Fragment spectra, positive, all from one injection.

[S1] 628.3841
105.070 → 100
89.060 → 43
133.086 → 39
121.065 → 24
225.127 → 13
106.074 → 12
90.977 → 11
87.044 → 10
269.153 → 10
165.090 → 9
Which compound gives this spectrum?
Small ions: 133.086 C6H13O3+, 121.065 C8H9O+, 105.070 C8H9+, 89.060 C4H9O2+, 87.044 C4H7O2+. Formula candidates: C36H54NO8+ (score 0.44, explains 55%). RT 336 s.

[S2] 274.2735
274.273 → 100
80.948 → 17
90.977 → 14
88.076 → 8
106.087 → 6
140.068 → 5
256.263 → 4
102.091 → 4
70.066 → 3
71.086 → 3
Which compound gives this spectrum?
Composition C16H36NO2+; not identified further. RT 336 s.

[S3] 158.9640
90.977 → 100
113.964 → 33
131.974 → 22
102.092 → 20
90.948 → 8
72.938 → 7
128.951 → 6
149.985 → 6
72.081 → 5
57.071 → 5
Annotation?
Reads as inorganic or metal-containing ion. RT 337 s.

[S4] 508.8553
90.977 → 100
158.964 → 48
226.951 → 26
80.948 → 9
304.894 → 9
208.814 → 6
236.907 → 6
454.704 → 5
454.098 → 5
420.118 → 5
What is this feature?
Reads as inorganic or metal-containing ion. RT 339 s.

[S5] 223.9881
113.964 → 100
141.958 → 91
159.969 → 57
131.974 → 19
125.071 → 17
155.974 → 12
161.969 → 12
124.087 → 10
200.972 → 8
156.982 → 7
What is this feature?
Reads as inorganic or metal-containing ion. RT 339 s.

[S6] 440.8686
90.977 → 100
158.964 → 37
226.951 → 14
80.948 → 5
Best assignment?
Reads as inorganic or metal-containing ion. RT 340 s.

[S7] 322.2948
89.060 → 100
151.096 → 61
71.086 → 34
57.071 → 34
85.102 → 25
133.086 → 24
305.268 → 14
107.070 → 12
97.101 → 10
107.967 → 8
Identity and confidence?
Ion C17H40NO4+, likely [M+NH4]+ of C17H36O4; structure open. RT 341 s.
Possible structures for C17H36O4 [M+NH4]+ (probability): 30% 2-[2-(2-undecoxyethoxy)ethoxy]ethanol, CCCCCCCCCCCOCCOCCOCCO | 11% 2-[2-[2-(8-methyldecoxy)ethoxy]ethoxy]ethanol, CCC(C)CCCCCCCOCCOCCOCCO | 9% 2-[2-[2-(9-methyldecoxy)ethoxy]ethoxy]ethanol, CC(C)CCCCCCCCOCCOCCOCCO | 5% 2-[2-[2-(4-methyldecoxy)ethoxy]ethoxy]ethanol, CCCCCCC(C)CCCOCCOCCOCCO | 5% 2-[2-[2-(3-methyldecoxy)ethoxy]ethoxy]ethanol, CCCCCCCC(C)CCOCCOCCOCCO | 40% not listed
Annotated peaks: 305.268 = C17H37O4+ (NH3 lost) | 151.096 = C6H15O4+ | 107.070 = C4H11O3+ | 97.101 = C7H13+ | 85.102 = C6H13+ | 71.086 = C5H11+ | 57.071 = C4H9+

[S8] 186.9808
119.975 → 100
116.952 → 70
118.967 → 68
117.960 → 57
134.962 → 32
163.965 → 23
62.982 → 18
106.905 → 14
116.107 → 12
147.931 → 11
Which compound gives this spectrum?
Reads as inorganic or metal-containing ion. RT 341 s.

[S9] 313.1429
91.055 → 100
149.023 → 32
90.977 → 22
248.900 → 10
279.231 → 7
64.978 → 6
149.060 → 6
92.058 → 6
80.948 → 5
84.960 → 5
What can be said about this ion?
Likely Benzyl butyl phthalate, CCCCOC(=O)c1ccccc1C(=O)OCc1ccccc1 or a close isomer (C19H20O4, [M+H]+). RT 341 s.
Possible structures for C19H20O4 [M+H]+ (probability): 88% Benzyl butyl phthalate, CCCCOC(=O)c1ccccc1C(=O)OCc1ccccc1 | 12% not listed
Annotated peaks: 149.060 = C9H9O2+ | 149.023 = C8H5O3+ | 91.055 = C7H7+

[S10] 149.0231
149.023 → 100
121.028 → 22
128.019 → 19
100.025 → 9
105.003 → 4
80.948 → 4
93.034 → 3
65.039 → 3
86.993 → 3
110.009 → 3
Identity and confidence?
Composition C8H5O3+; not identified further. Possibly formed in the source. RT 342 s.

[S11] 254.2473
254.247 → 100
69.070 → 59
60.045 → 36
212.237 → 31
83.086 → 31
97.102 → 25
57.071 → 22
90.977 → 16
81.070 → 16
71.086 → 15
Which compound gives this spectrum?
Ion C16H32NO+, likely [M+H]+ of C16H31NO; structure open. RT 342 s.
Annotated peaks: 254.247 = C16H32NO+ precursor | 212.237 = C14H30N+ (C2H2O lost) | 97.102 = C7H13+ | 83.086 = C6H11+ | 81.070 = C6H9+ | 71.086 = C5H11+ | 69.070 = C5H9+ | 60.045 = C2H6NO+ | 57.071 = C4H9+

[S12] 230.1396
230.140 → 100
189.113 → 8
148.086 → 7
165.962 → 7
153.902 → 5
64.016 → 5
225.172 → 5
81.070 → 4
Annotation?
Best ion formula, uncertain: C12H16N5+. This scan alone may not settle the call. RT 342 s.

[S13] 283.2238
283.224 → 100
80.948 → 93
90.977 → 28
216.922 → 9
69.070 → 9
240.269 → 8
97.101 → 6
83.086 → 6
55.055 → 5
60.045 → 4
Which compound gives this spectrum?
Best ion formula, uncertain: C15H32NaO3+. Another ion of the same compound would help confirm this. RT 343 s.

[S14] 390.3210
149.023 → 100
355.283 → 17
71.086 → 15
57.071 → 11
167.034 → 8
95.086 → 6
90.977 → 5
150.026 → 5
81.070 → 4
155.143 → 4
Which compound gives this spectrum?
Composition C21H44NO5+; not identified further. RT 343 s.

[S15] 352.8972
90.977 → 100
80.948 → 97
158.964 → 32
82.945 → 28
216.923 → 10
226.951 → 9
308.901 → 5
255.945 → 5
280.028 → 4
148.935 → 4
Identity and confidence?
Reads as inorganic or metal-containing ion. RT 343 s.

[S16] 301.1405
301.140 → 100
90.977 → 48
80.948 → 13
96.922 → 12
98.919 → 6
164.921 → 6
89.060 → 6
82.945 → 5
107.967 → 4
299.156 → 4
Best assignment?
Best ion formula, uncertain: C16H22NaO4+. This scan alone may not settle the call. RT 343 s.

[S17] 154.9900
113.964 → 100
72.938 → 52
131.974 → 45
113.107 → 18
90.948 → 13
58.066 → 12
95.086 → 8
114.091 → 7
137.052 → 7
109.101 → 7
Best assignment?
Reads as inorganic or metal-containing ion. RT 343 s.

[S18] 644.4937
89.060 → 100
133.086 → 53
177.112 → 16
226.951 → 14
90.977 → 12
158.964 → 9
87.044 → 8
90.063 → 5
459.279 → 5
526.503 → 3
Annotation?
[M+NH4]+ of C32H66O11; a weak lead is CCCCCCCCCCCCOCCOCCOCCOCCOCCOCCOCCOCCOCCOCCO or something close to it. Class: Organooxygen compounds. RT 347 s.
Possible structures for C32H66O11 [M+NH4]+ (probability): 66% CCCCCCCCCCCCOCCOCCOCCOCCOCCOCCOCCOCCOCCOCCO | 34% not listed
Annotated peaks: 459.279 = C20H43O11+ | 177.112 = C8H17O4+ | 133.086 = C6H13O3+ | 89.060 = C4H9O2+ | 87.044 = C4H7O2+

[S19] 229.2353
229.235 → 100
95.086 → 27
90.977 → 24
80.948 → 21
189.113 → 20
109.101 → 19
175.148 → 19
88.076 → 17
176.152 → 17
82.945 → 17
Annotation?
Composition C14H30NO+; not identified further. What was isolated is the M+1 isotope of that ion. RT 348 s.

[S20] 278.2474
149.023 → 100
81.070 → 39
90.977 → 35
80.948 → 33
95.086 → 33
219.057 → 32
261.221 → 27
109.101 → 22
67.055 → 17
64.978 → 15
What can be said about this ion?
Best ion formula, uncertain: C18H32NO+. Some main peaks are unassigned, so the spectrum may be mixed. RT 348 s.

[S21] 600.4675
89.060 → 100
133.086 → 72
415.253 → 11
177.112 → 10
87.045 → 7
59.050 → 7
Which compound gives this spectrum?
Likely Polidocanol, CCCCCCCCCCCCOCCOCCOCCOCCOCCOCCOCCOCCOCCO or a close isomer (C30H62O10, [M+NH4]+). RT 349 s.
Possible structures for C30H62O10 [M+NH4]+ (probability): 84% Polidocanol, CCCCCCCCCCCCOCCOCCOCCOCCOCCOCCOCCOCCOCCO | 16% not listed
Annotated peaks: 415.253 = C18H39O10+ | 177.112 = C8H17O4+ | 133.086 = C6H13O3+ | 89.060 = C4H9O2+ | 87.045 = C4H7O2+ | 59.050 = C3H7O+

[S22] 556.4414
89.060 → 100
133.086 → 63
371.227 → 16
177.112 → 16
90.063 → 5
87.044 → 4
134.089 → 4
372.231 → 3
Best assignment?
Likely Octaethylene glycol monododecyl ether, CCCCCCCCCCCCOCCOCCOCCOCCOCCOCCOCCOCCO or a close isomer (C28H58O9, [M+NH4]+). RT 349 s.
Possible structures for C28H58O9 [M+NH4]+ (probability): 74% Octaethylene glycol monododecyl ether, CCCCCCCCCCCCOCCOCCOCCOCCOCCOCCOCCOCCO | 26% not listed
Annotated peaks: 371.227 = C16H35O9+ | 177.112 = C8H17O4+ | 133.086 = C6H13O3+ | 89.060 = C4H9O2+

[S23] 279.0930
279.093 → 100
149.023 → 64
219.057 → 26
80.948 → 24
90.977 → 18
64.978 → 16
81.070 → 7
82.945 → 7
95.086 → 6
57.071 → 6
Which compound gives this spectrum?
Composition C18H16OP+; not identified further. Some main peaks are unassigned, so the spectrum may be mixed. RT 350 s.

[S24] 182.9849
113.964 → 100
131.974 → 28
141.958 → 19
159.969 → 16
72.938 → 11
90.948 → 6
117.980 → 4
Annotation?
Reads as inorganic or metal-containing ion. RT 350 s.

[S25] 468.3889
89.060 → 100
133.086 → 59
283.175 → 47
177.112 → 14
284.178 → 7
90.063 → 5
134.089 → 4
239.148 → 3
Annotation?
Ion C24H54NO7+, likely [M+NH4]+ of C24H50O7; structure open. Class: Organooxygen compounds. RT 352 s.
Possible structures for C24H50O7 [M+NH4]+ (probability): 38% Hexaethylene glycol monododecyl ether, CCCCCCCCCCCCOCCOCCOCCOCCOCCOCCO | 5% CCCCCCCCCCC(C)OCCOCCOCCOCCOCCOCCO (in silico) | 57% not listed
Annotated peaks: 283.175 = C12H27O7+

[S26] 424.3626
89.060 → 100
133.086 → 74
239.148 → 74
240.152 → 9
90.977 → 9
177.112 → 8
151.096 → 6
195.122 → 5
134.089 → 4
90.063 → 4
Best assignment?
Likely Laureth-5, CCCCCCCCCCCCOCCOCCOCCOCCOCCO or a close isomer (C22H46O6, [M+NH4]+). RT 354 s.
Possible structures for C22H46O6 [M+NH4]+ (probability): 49% Laureth-5, CCCCCCCCCCCCOCCOCCOCCOCCOCCO | 17% CCCCCCCCCCC(C)OCCOCCOCCOCCOCCO | 9% CCCCCCCCCC(CC)OCCOCCOCCOCCOCCO | 4% CCCCCCCC(CCCC)OCCOCCOCCOCCOCCO | 21% not listed
Annotated peaks: 239.148 = C10H23O6+ | 195.122 = C8H19O5+ | 151.096 = C6H15O4+

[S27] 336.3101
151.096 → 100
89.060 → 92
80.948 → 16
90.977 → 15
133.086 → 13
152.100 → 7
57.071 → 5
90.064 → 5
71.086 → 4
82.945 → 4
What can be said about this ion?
Likely Triethylene Glycol Monododecyl Ether, CCCCCCCCCCCCOCCOCCOCCO or a close isomer (C18H38O4, [M+NH4]+). RT 355 s.
Possible structures for C18H38O4 [M+NH4]+ (probability): 78% Triethylene Glycol Monododecyl Ether, CCCCCCCCCCCCOCCOCCOCCO | 5% 2-[2-(2-dodecan-2-yloxyethoxy)ethoxy]ethanol, CCCCCCCCCCC(C)OCCOCCOCCO | 4% 2-[2-(2-dodecan-3-yloxyethoxy)ethoxy]ethanol, CCCCCCCCCC(CC)OCCOCCOCCO | 13% not listed
Annotated peaks: 151.096 = C6H15O4+ | 57.071 = C4H9+

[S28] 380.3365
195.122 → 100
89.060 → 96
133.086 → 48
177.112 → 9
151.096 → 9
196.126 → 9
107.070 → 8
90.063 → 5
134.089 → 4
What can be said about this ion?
[M+NH4]+ of C20H42O5; a weak lead is 3,6,9,12-Tetraoxatetracosan-1-ol, CCCCCCCCCCCCOCCOCCOCCOCCO or something close to it. RT 355 s.
Possible structures for C20H42O5 [M+NH4]+ (probability): 69% 3,6,9,12-Tetraoxatetracosan-1-ol, CCCCCCCCCCCCOCCOCCOCCOCCO | 9% 2-[2-[2-(2-dodecan-2-yloxyethoxy)ethoxy]ethoxy]ethanol, CCCCCCCCCCC(C)OCCOCCOCCOCCO | 6% 2-[2-[2-(2-dodecan-3-yloxyethoxy)ethoxy]ethoxy]ethanol, CCCCCCCCCC(CC)OCCOCCOCCOCCO | 16% not listed
Annotated peaks: 195.122 = C8H19O5+ | 151.096 = C6H15O4+ | 107.070 = C4H11O3+

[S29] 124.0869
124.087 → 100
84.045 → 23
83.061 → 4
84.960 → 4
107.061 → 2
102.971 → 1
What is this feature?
Best ion formula, uncertain: C6H10N3+. RT 356 s.

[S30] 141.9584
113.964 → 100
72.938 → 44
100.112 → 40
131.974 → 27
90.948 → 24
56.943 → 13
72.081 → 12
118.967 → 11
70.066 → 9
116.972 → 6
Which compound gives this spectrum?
Reads as inorganic or metal-containing ion. This scan alone may not settle the call. RT 357 s.

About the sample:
Organism or sample type: Homo sapiens
Instrument: Q Exactive
Material: blood plasma
Dataset: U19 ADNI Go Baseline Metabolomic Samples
Keywords: plasma
